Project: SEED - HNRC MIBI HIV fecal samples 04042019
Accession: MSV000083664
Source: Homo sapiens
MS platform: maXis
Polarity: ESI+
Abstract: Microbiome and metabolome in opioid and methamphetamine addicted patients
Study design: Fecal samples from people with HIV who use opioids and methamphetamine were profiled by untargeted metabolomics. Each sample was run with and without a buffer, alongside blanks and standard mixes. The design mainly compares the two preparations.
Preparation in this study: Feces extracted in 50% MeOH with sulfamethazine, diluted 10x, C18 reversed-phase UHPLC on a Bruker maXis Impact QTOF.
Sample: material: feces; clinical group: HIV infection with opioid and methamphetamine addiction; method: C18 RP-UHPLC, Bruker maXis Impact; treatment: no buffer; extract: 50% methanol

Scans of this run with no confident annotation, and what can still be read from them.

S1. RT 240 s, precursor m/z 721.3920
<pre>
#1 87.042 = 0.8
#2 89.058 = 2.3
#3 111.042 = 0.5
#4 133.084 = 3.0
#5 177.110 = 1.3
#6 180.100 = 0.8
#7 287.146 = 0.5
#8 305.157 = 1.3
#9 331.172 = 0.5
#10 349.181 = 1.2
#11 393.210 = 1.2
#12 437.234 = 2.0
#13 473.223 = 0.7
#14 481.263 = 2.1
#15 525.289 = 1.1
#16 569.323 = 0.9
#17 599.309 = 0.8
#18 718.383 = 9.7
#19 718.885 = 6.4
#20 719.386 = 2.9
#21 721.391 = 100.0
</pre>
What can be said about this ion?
Ion formula probably C43H53N4O6+. A better scan would help confirm this.

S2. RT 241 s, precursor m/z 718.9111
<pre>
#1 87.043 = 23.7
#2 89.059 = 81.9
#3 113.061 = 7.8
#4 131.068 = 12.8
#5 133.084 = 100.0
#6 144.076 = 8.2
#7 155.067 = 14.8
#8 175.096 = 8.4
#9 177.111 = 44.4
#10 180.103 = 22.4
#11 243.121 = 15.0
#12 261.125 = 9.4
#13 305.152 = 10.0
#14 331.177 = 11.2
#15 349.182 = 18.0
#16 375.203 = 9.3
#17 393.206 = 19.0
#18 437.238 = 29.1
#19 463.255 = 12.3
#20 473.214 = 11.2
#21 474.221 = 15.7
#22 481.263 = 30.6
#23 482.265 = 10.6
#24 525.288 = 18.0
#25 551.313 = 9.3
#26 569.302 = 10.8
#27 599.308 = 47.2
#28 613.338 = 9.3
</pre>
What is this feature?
By mass alone: 89.059 C4H9O2+, 87.043 C4H7O2+. Commonly read as 89.059 (polyethylene glycol unit), though other structures fit.

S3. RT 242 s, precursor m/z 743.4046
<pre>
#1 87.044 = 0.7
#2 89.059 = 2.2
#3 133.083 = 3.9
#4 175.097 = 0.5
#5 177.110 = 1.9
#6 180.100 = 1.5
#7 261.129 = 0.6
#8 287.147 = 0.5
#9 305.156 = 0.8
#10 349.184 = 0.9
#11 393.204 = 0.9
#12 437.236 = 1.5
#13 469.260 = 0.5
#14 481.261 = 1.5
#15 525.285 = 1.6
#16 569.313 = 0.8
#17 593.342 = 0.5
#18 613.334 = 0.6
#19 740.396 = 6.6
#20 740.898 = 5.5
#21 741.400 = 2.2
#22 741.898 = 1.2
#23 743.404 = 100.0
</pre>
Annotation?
By mass alone: 89.059 C4H9O2+, 87.044 C4H7O2+. Commonly read as 89.059 (polyethylene glycol unit), though other structures fit.

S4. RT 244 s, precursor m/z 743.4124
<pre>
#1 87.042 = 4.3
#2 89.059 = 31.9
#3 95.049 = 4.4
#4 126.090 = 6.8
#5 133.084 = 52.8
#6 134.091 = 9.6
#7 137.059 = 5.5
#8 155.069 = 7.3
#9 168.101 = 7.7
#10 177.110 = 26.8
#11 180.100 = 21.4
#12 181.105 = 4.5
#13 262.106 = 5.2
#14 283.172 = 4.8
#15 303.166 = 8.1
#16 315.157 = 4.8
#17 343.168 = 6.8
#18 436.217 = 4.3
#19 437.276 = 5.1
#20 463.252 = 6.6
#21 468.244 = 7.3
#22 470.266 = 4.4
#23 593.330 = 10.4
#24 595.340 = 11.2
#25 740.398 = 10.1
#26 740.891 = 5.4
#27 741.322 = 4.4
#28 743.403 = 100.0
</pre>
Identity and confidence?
By mass alone: 89.059 C4H9O2+, 87.042 C4H7O2+. Commonly read as 89.059 (polyethylene glycol unit), though other structures fit.

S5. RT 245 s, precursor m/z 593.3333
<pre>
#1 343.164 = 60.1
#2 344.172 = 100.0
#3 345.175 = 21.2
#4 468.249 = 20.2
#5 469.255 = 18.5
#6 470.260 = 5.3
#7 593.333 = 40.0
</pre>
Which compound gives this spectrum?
Ion C33H45N4O6+, likely [M+H]+ of C33H44N4O6; structure open. Likely class: Tetrapyrroles and derivatives. Confidence 0.73.
Peaks: 593.333 precursor | 469.255 C28H37O6+ | 344.172 C22H22N3O+
Ranked candidates for C33H44N4O6 [M+H]+: CCC1=C(C)C(Cc2[nH]c(C=C3N=C(CC4NC(=O)C(C)C4CC)C(C)=C3CCC(=O)O)c(CCC(=O)O)c2C)NC1=O (in silico): 0.16 | other: 0.84

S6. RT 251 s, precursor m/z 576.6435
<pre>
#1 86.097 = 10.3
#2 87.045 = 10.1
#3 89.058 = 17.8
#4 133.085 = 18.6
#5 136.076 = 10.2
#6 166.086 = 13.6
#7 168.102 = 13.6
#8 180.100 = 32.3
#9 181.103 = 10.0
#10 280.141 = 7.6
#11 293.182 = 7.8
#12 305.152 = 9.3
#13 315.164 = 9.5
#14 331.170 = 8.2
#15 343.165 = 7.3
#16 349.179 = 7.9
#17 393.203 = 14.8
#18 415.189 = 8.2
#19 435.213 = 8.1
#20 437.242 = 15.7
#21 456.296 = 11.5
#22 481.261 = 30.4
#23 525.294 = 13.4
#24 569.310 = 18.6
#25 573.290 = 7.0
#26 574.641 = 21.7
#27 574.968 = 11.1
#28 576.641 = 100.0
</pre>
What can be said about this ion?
By mass alone: 89.058 C4H9O2+, 87.045 C4H7O2+, 86.097 C5H12N+. Commonly read as 89.058 (polyethylene glycol unit), 86.097 (leucine or isoleucine immonium), though other structures fit.

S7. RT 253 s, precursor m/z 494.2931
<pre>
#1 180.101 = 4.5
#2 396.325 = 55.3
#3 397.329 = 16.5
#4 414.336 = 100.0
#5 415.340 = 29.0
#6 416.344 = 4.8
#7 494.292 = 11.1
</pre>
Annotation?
Ion C27H44NO5S+, likely [M+H]+ of C27H43NO5S; structure open. Confidence 0.81.
Peaks: 494.292 precursor | 414.336 C27H44NO2+ loss of SO3 | 396.325 C27H42NO+ loss of H2O4S

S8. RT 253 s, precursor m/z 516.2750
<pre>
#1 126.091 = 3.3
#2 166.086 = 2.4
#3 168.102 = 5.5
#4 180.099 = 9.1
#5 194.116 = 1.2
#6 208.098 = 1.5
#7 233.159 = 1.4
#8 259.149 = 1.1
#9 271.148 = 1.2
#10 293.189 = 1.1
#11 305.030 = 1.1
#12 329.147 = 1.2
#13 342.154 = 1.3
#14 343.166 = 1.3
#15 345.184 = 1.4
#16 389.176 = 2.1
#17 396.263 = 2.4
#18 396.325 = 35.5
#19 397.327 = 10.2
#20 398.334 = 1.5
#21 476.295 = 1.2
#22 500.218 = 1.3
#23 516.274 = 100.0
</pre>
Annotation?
Ion formula probably C27H43NNaO5S+. This ion alone may not settle the call.

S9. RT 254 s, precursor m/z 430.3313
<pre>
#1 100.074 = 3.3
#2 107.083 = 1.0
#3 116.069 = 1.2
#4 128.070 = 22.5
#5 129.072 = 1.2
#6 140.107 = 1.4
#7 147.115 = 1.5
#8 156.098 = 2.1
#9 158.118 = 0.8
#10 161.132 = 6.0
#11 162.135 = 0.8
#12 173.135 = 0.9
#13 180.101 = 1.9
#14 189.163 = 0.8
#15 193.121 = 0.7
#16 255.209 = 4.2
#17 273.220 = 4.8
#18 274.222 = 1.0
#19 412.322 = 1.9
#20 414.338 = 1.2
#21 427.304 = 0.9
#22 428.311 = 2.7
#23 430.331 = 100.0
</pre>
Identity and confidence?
Ion C27H44NO3+, likely [M+H]+ of C27H43NO3; structure open. Confidence 0.85.
Peaks: 430.331 precursor | 273.220 C19H29O+ | 255.209 C19H27+ | 161.132 C12H17+ | 147.115 C11H15+ | 140.107 C8H14NO+ | 128.070 C6H10NO2+ | 116.069 C5H10NO2+ | 107.083 C8H11+ | 100.074 C5H10NO+

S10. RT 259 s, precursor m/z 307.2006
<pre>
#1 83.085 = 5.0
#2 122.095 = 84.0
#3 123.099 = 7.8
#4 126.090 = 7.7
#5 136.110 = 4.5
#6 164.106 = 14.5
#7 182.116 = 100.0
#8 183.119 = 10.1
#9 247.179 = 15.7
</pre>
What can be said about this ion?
Ion formula probably C17H27N2O3+. Confidence 0.51.
Peaks: 247.179 C15H23N2O+ loss of C2H4O2 | 182.116 C10H16NO2+ | 164.106 C10H14NO+ | 136.110 C9H14N+ | 126.090 C7H12NO+ | 122.095 C8H12N+ | 83.085 C6H11+

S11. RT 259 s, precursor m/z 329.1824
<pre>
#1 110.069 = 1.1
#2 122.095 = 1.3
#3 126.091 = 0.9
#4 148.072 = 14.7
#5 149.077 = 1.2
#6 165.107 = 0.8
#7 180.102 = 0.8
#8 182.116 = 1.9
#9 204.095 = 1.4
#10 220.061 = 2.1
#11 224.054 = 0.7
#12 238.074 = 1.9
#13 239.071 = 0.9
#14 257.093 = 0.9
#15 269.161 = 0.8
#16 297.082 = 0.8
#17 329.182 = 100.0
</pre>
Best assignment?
Ion formula probably C17H26N2NaO3+. A better scan would help confirm this. Confidence 0.82.
Peaks: 329.182 precursor | 269.161 C15H22N2NaO+ loss of C2H4O2 | 182.116 C10H16NO2+ | 148.072 C7H11NNaO+ | 126.091 C7H12NO+ | 122.095 C8H12N+

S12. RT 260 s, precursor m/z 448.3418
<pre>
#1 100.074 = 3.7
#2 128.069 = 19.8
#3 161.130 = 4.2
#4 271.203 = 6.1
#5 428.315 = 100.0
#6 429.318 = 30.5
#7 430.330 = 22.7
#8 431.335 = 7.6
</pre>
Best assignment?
Ion formula probably C27H46NO4+. A better scan would help confirm this.

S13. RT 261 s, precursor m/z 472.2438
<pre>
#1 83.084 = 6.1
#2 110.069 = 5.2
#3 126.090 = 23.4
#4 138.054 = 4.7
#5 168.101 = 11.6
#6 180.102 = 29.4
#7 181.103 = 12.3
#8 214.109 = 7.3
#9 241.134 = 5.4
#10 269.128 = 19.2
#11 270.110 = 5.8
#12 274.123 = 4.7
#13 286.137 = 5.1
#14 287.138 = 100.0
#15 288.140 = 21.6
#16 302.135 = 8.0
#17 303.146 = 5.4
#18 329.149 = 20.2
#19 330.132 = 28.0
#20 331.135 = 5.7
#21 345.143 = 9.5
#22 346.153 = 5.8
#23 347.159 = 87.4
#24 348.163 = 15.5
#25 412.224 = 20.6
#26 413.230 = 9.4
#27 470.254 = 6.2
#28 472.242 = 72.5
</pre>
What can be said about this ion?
Ion C25H34N3O6+, likely [M+H]+ of C25H33N3O6; structure open. Confidence 0.89.
Peaks: 472.242 precursor | 330.132 C18H20NO5+ | 287.138 C16H19N2O3+ | 286.137 C12H20N3O5+ | 270.110 C16H16NO3+ | 269.128 C16H17N2O2+ | 168.101 C9H14NO2+ | 138.054 C7H8NO2+ | 126.090 C7H12NO+ | 110.069 C5H8N3+ | 83.084 C6H11+

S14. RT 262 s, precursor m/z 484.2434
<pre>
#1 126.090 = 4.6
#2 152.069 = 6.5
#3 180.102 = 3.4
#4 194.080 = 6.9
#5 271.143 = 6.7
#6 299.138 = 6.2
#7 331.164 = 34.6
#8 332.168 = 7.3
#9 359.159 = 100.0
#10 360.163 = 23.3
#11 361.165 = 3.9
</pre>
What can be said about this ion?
Ion formula probably C26H34N3O6+. Confidence 0.66.
Peaks: 299.138 C17H19N2O3+ | 271.143 C16H19N2O2+ | 194.080 C10H12NO3+ | 152.069 C8H10NO2+ | 126.090 C7H12NO+

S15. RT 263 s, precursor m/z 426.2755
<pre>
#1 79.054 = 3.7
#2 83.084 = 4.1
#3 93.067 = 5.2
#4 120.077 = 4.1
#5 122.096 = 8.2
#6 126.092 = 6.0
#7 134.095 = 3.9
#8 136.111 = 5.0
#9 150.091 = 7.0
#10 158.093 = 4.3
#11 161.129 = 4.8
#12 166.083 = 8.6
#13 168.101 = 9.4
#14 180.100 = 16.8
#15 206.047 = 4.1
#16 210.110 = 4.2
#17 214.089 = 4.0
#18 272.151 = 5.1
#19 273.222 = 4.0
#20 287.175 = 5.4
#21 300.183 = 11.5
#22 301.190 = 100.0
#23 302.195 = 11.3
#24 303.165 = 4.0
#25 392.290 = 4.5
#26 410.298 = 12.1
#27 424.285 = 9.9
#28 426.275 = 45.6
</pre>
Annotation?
Ion formula probably C25H36N3O3+. Confidence 0.69.
Peaks: 426.275 precursor | 210.110 C11H16NO3+ | 168.101 C9H14NO2+ | 150.091 C9H12NO+ | 136.111 C9H14N+ | 122.096 C8H12N+ | 120.077 C3H10N3O2+ | 83.084 C6H11+

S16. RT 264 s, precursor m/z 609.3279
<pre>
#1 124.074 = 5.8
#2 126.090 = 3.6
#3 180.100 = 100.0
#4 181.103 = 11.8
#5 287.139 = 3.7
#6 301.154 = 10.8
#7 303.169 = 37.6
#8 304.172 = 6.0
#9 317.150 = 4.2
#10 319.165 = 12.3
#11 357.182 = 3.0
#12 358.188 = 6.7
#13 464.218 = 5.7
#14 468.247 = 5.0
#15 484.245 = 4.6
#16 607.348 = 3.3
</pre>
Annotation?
Ion C33H45N4O7+, likely [M+H]+ of C33H44N4O7; structure open. Confidence 0.83.
Peaks: 484.245 C31H34NO4+ | 358.188 C23H24N3O+ | 317.150 C22H21O2+ | 124.074 C7H10NO+
Ranked candidates for C33H44N4O7 [M+H]+: CCC1=C(C)C(Cc2[nH]c(Cc3[nH]c(CC4NC(=O)C(C)=C4CCO)c(C)c3CCC(=O)O)c(CCC(=O)O)c2C)NC1=O: 0.30 | CC=C1C(=O)NC(Cc2[nH]c(Cc3[nH]c(=CC4NC(=O)C(C)C4CC)c(=CO)c3CCC(=O)O)c(CCC(=O)O)c2C)C1C: 0.04 | CCC1C(=O)NC(Cc2[nH]c(Cc3[nH]c(C=C4NC(=O)C(C)C4CC)c(C)c3CCC(=O)O)c(CCC(=O)O)c2C)C1=CO: 0.04 | other: 0.62

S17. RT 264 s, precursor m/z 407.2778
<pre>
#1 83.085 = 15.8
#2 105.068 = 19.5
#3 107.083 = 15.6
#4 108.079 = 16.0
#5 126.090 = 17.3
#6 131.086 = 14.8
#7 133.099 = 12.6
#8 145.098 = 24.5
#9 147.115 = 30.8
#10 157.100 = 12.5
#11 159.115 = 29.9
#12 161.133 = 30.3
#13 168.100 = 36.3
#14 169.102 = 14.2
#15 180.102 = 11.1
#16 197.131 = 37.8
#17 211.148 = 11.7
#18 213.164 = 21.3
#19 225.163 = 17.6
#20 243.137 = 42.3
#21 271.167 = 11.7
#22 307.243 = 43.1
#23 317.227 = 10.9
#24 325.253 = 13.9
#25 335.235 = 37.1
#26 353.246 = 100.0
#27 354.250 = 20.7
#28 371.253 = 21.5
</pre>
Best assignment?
Likely 3-alpha-7-beta-12-keto, CC(CCC(=O)O)C1CCC2C3C(O)CC4CC(O)CCC4(C)C3CC(=O)C12C (C24H38O5, [M+H]+). Likely class: Steroids and steroid derivatives. Confidence 0.76.
Peaks: 371.253 C24H35O3+ loss of 2 H2O | 353.246 C24H33O2+ loss of 3 H2O | 335.235 C24H31O+ loss of H8O4 | 317.227 C17H33O5+ loss of C7H6 | 307.243 C16H35O5+ | 213.164 C16H21+ | 211.148 C16H19+ | 197.131 C15H17+ | 161.133 C12H17+ | 159.115 C12H15+ | 157.100 C12H13+ | 147.115 C11H15+ | 145.098 C11H13+ | 133.099 C10H13+ | 131.086 C10H11+ | 107.083 C8H11+ | 105.068 C8H9+ | 83.085 C6H11+
Ranked candidates for C24H38O5 [M+H]+: 3-alpha-7-beta-12-keto, CC(CCC(=O)O)C1CCC2C3C(O)CC4CC(O)CCC4(C)C3CC(=O)C12C: 0.76 | CC(CCC(=O)O)C1CC(=O)C2C3CCC4CC(O)CCC4(C)C3CC(O)C12C: 0.03 | other: 0.21

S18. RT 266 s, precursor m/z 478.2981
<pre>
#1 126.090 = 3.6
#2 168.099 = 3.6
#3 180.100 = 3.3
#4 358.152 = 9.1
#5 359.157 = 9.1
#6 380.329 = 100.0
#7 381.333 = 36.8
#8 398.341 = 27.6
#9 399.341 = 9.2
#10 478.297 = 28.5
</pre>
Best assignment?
Ion formula probably C27H44NO4S+. Confidence 0.63.
Peaks: 478.297 precursor | 398.341 C27H44NO+ loss of SO3 | 380.329 C27H42N+ loss of H2O4S

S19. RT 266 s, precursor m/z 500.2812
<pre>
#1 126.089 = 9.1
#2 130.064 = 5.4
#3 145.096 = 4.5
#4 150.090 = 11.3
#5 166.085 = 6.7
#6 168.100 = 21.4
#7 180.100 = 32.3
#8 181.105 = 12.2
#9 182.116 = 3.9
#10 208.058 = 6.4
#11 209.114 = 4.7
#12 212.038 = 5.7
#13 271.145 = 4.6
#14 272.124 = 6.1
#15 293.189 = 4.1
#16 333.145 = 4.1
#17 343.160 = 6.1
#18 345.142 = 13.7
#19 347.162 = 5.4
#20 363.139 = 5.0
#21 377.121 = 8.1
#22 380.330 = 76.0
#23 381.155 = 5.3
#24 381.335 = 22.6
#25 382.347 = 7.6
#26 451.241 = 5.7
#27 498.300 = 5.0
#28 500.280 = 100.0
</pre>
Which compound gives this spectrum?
Ion formula probably C27H43NNaO4S+. A better scan would help confirm this.
